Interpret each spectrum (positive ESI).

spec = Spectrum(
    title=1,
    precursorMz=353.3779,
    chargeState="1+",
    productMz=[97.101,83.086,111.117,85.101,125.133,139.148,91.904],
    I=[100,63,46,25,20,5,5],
    assignment=["C7H13+","C6H11+","C8H15+","C6H13+","C9H17+","C10H19+",""]
)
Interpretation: C24H49O+; most likely C24H48O as [M+H]+. No structure assigned. Class: Fatty Acyls. Eluted at 11.7 min.

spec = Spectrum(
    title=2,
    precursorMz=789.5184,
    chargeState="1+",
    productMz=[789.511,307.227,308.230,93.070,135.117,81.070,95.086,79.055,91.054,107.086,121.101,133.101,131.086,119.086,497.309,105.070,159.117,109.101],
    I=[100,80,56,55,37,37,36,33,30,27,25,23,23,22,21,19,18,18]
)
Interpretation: Small ions: 159.117 C12H15+, 135.117 C10H15+, 133.101 C10H13+, 131.086 C10H11+, 121.101 C9H13+, 119.086 C9H11+, 109.101 C8H13+, 107.086 C8H11+, 105.070 C8H9+, 95.086 C7H11+, 93.070 C7H9+, 91.054 C7H7+, 81.070 C6H9+, 79.055 C6H7+. Eluted at 10.7 min.

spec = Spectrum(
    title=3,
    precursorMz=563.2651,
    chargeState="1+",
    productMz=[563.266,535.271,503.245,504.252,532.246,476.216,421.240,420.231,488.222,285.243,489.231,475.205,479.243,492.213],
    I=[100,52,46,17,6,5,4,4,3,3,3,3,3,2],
    assignment=["C34H35N4O4+ precursor","C33H35N4O3+","C32H31N4O2+","","C33H32N4O3+•","","C28H29N4+","","C33H30NO3+","","","","C30H31N4O2+",""]
)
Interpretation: Best ion formula, uncertain: C34H35N4O4+. Class: Tetrapyrroles and derivatives. Eluted at 10.8 min.
Ranked candidates for C34H34N4O4 [M+H]+: C=CC1=C(C)c2cc3[nH]c(cc4nc(cc5[nH]c(cc1n2)c(C)c5CCC(=O)O)C(CCOC=O)=C4C)c(C)c3C=C 0.10; not listed 0.90

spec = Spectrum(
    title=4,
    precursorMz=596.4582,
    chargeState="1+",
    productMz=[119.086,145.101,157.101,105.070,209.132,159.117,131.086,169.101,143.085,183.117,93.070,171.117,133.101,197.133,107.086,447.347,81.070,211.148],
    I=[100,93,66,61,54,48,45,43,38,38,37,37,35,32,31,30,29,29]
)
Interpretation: Small ions: 171.117 C13H15+, 169.101 C13H13+, 159.117 C12H15+, 157.101 C12H13+, 145.101 C11H13+, 143.085 C11H11+, 133.101 C10H13+, 131.086 C10H11+, 119.086 C9H11+, 107.086 C8H11+, 105.070 C8H9+, 93.070 C7H9+, 81.070 C6H9+. Formula candidates: C40H58N3O+ (96% of fragment height). Eluted at 11.5 min.

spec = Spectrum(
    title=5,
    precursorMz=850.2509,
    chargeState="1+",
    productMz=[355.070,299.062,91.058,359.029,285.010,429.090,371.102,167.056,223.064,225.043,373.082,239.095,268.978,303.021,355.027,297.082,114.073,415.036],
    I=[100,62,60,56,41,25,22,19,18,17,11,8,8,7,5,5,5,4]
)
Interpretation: Reads as siloxane background ion. Eluted at 11.5 min.

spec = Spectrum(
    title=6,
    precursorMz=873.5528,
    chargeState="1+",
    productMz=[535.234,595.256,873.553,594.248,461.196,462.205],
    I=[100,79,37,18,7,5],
    assignment=["C32H31N4O4+","C34H35N4O6+","C54H73N4O6+ precursor","C34H34N4O6+•","",""]
)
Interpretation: C54H73N4O6+; most likely C54H72N4O6 as [M+H]+. No structure assigned. Class: Tetrapyrroles and derivatives. Eluted at 11.5 min.
Ranked candidates for C54H72N4O6 [M+H]+: CCC1=C(C)c2cc3[nH]c(cc4nc(c5c6[nH]c(cc1n2)c(C)c6C(=O)C5C(=O)OC)C(CCC(=O)OCC=C(C)CCCC(C)CCCC(C)CCCC(C)C)C4C)c(C)c3C=O 0.30; C=CC1=C(C)C2=NC1=CC1=NC(=CC3=C(C)C4=C(O)C(O)(C(=O)OC)C(=C5NC(=C2)CC5CCC(=O)OCC=C(C)CCCC(C)CCCC(C)CCCC(C)C)C4=N3)C(CC)=C1C 0.05; not listed 0.65

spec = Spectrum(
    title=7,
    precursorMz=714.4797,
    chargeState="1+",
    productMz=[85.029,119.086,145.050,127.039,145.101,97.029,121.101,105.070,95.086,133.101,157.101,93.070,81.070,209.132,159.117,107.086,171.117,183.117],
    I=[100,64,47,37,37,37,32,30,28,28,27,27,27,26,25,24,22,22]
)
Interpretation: Small ions: 171.117 C13H15+, 159.117 C12H15+, 157.101 C12H13+, 145.101 C11H13+, 133.101 C10H13+, 127.039 C6H7O3+, 121.101 C9H13+, 119.086 C9H11+, 107.086 C8H11+, 105.070 C8H9+, 97.029 C5H5O2+, 95.086 C7H11+, 93.070 C7H9+, 85.029 C4H5O2+, 81.070 C6H9+. Eluted at 11.0 min.

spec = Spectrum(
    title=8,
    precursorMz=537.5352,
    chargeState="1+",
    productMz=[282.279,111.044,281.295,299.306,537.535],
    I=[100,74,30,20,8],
    assignment=["C18H36NO+","C6H7O2+","C18H37N2+","C18H39N2O+","C34H69N2O2+ precursor"]
)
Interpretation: C34H69N2O2+; most likely C34H68N2O2 as [M+H]+. No structure assigned. Class: Fatty Acyls. Eluted at 10.8 min.
Ranked candidates for C34H68N2O2 [M+H]+: N-[2-(hexadecanoylamino)ethyl]hexadecanamide, CCCCCCCCCCCCCCCC(=O)NCCNC(=O)CCCCCCCCCCCCCCC 0.20; 2-hexyl-N-[2-(2-hexyldecanoylamino)ethyl]decanamide, CCCCCCCCC(CCCCCC)C(=O)NCCNC(=O)C(CCCCCC)CCCCCCCC 0.03; not listed 0.77

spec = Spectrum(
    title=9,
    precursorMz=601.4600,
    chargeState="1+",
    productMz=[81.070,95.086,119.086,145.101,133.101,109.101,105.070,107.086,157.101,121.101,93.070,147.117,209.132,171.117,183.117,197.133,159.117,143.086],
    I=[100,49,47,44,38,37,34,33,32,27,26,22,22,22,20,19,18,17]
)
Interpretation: Formula candidates: C34H66O6P+ (100% of fragment height); C41H61O3+ (100% of fragment height). Top candidate: [M+H]+ of C34H65O6P. Assuming C34H66O6P+: assigned ions: 209.132 C16H17+, 197.133 C15H17+, 183.117 C14H15+, 171.117 C13H15+, 159.117 C12H15+, 157.101 C12H13+, 147.117 C11H15+, 145.101 C11H13+, 143.086 C11H11+, 133.101 C10H13+, 121.101 C9H13+, 119.086 C9H11+, 109.101 C8H13+, 107.086 C8H11+, 105.070 C8H9+, 95.086 C7H11+, 93.070 C7H9+, 81.070 C6H9+. Eluted at 11.0 min.

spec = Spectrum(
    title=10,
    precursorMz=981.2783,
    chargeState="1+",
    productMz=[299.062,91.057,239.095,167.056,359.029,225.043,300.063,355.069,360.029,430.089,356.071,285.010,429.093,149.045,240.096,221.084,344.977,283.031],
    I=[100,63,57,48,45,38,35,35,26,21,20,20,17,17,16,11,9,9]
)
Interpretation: Reads as siloxane background ion. Eluted at 11.3 min.

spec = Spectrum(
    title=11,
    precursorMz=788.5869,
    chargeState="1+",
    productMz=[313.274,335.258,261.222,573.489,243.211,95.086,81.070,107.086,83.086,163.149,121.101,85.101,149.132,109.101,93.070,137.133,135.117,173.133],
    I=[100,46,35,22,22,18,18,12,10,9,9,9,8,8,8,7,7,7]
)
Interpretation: Small ions: 173.133 C13H17+, 163.149 C12H19+, 149.132 C11H17+, 137.133 C10H17+, 135.117 C10H15+, 121.101 C9H13+, 109.101 C8H13+, 107.086 C8H11+, 95.086 C7H11+, 93.070 C7H9+, 85.101 C6H13+, 83.086 C6H11+, 81.070 C6H9+. Eluted at 10.9 min.

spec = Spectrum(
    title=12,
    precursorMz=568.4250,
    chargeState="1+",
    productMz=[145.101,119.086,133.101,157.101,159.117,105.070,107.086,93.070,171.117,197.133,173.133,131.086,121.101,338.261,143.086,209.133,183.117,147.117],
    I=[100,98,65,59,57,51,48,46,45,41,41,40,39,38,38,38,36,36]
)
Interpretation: Best ion formula, uncertain: C40H55O2+. The selected precursor is its M+1 isotope peak. Eluted at 10.7 min.

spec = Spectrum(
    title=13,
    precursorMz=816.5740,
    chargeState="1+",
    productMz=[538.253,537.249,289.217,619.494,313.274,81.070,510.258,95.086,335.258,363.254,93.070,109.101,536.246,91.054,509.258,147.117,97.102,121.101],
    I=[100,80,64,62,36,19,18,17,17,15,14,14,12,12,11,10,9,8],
    assignment=["","","C19H29O2+","C38H67O6+","C19H37O3+","C6H9+","","C7H11+","C21H35O3+","C22H35O4+","C7H9+","C8H13+","","C7H7+","","C11H15+","C7H13+","C9H13+"]
)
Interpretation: Best ion formula, uncertain: C44H83NO10P+. Class: Glycerophospholipids. Eluted at 10.9 min.

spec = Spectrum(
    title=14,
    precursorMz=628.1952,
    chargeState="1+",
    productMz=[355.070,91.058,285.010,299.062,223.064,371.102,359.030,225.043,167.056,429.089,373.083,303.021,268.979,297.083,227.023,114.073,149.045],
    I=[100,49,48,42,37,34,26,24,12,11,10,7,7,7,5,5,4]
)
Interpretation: Reads as siloxane background ion. Eluted at 10.7 min.

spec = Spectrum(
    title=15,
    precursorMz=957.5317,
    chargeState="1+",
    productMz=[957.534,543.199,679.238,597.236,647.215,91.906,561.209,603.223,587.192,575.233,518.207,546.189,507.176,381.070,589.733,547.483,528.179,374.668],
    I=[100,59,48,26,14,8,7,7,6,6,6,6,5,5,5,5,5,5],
    assignment=["C55H74N4NaO9+ precursor","","","","C36H34NNaO9+•","","","","C32H28N4NaO6+","C36H33NO6+•","","","","","","","",""]
)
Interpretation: Best ion formula, uncertain: C55H74N4NaO9+. Another ion of the same compound would help confirm this. Eluted at 11.5 min.

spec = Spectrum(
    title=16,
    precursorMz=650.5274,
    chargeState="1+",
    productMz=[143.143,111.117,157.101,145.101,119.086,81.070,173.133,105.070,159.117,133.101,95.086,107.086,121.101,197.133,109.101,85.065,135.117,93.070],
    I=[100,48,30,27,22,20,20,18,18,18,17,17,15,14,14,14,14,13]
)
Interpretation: Small ions: 173.133 C13H17+, 159.117 C12H15+, 157.101 C12H13+, 145.101 C11H13+, 143.143 C9H19O+, 135.117 C10H15+, 133.101 C10H13+, 121.101 C9H13+, 119.086 C9H11+, 111.117 C8H15+, 109.101 C8H13+, 107.086 C8H11+, 105.070 C8H9+, 95.086 C7H11+, 93.070 C7H9+, 85.065 C5H9O+, 81.070 C6H9+. Formula candidates: C39H73NO4P+ (100% of fragment height). Eluted at 11.4 min.

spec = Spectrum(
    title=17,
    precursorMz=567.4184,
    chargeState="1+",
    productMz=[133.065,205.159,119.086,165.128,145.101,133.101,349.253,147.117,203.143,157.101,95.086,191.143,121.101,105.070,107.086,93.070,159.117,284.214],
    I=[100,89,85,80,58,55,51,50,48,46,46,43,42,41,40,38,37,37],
    assignment=["C9H9O+","C14H21O+","C9H11+","C11H17O+","C11H13+","C10H13+","C25H33O+","C11H15+","C14H19O+","C12H13+","C7H11+","C13H19O+","C9H13+","C8H9+","C8H11+","C7H9+","C12H15+","C20H28O+•"]
)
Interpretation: Tentatively 4'-hydroxyechinenone, CC(C=CC=C(C)C=CC1=C(C)C(=O)CCC1(C)C)=CC=CC=C(C)C=CC=C(C)C=CC1=C(C)C(O)CCC1(C)C or a related isomer (C40H54O2, [M+H]+). Class: Prenol lipids. Eluted at 11.4 min.
Ranked candidates for C40H54O2 [M+H]+: 3'-Hydroxyechinenone, CC(C=CC=C(C)C=CC1=C(C)CC(O)CC1(C)C)=CC=CC=C(C)C=CC=C(C)C=CC1=C(C)C(=O)CCC1(C)C 0.17; 4'-hydroxyechinenone, CC(C=CC=C(C)C=CC1=C(C)C(=O)CCC1(C)C)=CC=CC=C(C)C=CC=C(C)C=CC1=C(C)C(O)CCC1(C)C 0.10; CC(C=CC=C(C)C=CC1=C(C)C(=O)CCC1(C)C)=CC=CC=C(C)C=CC=C(C)C=CC1=C(C)CCC(O)C1(C)C 0.04; not listed 0.69

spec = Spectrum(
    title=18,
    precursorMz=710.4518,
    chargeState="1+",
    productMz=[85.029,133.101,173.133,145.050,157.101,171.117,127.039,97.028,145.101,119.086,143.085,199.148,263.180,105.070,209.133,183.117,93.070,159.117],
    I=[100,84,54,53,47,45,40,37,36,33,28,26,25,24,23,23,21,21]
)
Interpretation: Small ions: 173.133 C13H17+, 171.117 C13H15+, 159.117 C12H15+, 157.101 C12H13+, 145.101 C11H13+, 143.085 C11H11+, 133.101 C10H13+, 119.086 C9H11+, 105.070 C8H9+, 97.028 C5H5O2+, 93.070 C7H9+, 85.029 C4H5O2+. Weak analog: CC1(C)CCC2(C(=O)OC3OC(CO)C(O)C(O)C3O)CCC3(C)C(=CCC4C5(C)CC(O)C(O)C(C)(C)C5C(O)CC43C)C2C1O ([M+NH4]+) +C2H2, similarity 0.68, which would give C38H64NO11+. Eluted at 10.7 min.

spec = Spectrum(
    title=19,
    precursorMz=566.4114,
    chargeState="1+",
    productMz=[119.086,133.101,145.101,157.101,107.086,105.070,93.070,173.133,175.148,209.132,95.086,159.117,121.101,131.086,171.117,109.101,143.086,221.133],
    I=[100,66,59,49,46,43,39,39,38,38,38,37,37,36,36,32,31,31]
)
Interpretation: Small ions: 173.133 C13H17+, 171.117 C13H15+, 159.117 C12H15+, 157.101 C12H13+, 145.101 C11H13+, 143.086 C11H11+, 133.101 C10H13+, 131.086 C10H11+, 121.101 C9H13+, 119.086 C9H11+, 109.101 C8H13+, 107.086 C8H11+, 105.070 C8H9+, 95.086 C7H11+, 93.070 C7H9+. Formula candidates: C38H52N3O+ (100% of fragment height). Eluted at 10.7 min.

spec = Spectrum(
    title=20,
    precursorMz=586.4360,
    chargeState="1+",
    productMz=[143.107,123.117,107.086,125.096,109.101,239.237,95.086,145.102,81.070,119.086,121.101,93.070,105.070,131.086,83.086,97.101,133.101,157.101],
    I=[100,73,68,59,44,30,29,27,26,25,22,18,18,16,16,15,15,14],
    assignment=["","C9H15+","C8H11+","","C8H13+","","C7H11+","C11H13+","C6H9+","C9H11+","C9H13+","C7H9+","C8H9+","C10H11+","C6H11+","C7H13+","C10H13+","C12H13+"]
)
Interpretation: Best ion formula, uncertain: C36H61NO3P+. A better scan would help confirm this. Eluted at 11.0 min.

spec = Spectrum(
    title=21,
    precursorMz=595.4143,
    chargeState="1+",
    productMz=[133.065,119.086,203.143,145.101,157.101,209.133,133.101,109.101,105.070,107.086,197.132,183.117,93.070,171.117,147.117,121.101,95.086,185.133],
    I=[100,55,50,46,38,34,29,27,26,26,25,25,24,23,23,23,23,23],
    assignment=["C9H9O+","C9H11+","C14H19O+","C11H13+","C12H13+","C16H17+","C10H13+","C8H13+","C8H9+","C8H11+","C15H17+","C14H15+","C7H9+","C13H15+","C11H15+","C9H13+","C7H11+","C14H17+"]
)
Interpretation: Best ion formula, uncertain: C41H55O3+. Eluted at 11.0 min.

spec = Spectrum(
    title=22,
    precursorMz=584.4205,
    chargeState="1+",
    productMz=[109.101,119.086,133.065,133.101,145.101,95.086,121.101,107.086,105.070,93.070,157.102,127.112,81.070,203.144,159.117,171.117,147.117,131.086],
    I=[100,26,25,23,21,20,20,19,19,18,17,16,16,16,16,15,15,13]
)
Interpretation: Small ions: 171.117 C13H15+, 159.117 C12H15+, 157.102 C12H13+, 147.117 C11H15+, 145.101 C11H13+, 133.101 C10H13+, 131.086 C10H11+, 127.112 C8H15O+, 121.101 C9H13+, 119.086 C9H11+, 109.101 C8H13+, 107.086 C8H11+, 105.070 C8H9+, 95.086 C7H11+, 93.070 C7H9+, 81.070 C6H9+. Eluted at 10.9 min.

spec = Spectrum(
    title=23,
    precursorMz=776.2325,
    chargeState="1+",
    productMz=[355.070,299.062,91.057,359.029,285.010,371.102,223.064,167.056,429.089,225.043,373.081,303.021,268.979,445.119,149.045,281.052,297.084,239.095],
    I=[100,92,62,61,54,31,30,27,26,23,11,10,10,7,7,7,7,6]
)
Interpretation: Reads as siloxane background ion. Eluted at 11.1 min.

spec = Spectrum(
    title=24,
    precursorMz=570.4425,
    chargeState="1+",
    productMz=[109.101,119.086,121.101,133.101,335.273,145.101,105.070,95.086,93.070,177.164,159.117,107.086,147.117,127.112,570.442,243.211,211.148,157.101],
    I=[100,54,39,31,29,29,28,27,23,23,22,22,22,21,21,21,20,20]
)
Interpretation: Small ions: 159.117 C12H15+, 157.101 C12H13+, 147.117 C11H15+, 145.101 C11H13+, 133.101 C10H13+, 127.112 C8H15O+, 121.101 C9H13+, 119.086 C9H11+, 109.101 C8H13+, 107.086 C8H11+, 105.070 C8H9+, 95.086 C7H11+, 93.070 C7H9+. Formula candidates: C38H56N3O+ (100% of fragment height). Eluted at 11.8 min.

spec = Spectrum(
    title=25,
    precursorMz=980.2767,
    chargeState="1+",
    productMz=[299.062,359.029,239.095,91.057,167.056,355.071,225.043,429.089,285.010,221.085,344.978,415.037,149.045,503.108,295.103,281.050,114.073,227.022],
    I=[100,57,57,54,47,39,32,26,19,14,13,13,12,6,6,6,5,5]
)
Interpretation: Reads as siloxane background ion. Eluted at 10.8 min.

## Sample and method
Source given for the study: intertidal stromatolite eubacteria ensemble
Mass spectrometer: Q Exactive
Preparation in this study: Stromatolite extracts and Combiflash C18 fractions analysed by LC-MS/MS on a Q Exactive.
Material: stromatolite
Flag: 3
Setting: intertidal pool
Data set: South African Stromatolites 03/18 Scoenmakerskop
